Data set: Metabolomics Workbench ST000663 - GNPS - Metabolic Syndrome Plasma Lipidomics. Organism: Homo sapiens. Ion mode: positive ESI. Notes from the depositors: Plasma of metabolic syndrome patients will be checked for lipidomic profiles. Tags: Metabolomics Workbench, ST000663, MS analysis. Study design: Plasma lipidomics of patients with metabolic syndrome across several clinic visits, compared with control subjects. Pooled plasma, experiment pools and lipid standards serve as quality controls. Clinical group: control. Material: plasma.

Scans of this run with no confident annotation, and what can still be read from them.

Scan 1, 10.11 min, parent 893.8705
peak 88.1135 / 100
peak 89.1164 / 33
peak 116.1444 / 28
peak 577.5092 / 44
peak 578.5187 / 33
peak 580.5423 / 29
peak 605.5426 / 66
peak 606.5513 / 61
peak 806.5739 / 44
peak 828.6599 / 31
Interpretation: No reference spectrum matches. No confident formula. By mass alone: 116.1444 C7H18N+.

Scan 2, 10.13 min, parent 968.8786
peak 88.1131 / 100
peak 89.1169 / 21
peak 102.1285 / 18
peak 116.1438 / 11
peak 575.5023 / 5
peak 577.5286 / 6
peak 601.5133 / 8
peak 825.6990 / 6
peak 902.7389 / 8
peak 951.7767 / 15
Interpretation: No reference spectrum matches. No confident formula. By mass alone: 116.1438 C7H18N+, 102.1285 C6H16N+, 88.1131 C5H14N+.

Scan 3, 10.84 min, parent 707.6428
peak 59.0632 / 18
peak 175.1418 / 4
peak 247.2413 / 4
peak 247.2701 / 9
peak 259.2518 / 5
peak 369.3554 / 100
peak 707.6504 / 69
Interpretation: Ion formula probably C47H83N2O2+. This ion alone may not settle the call.
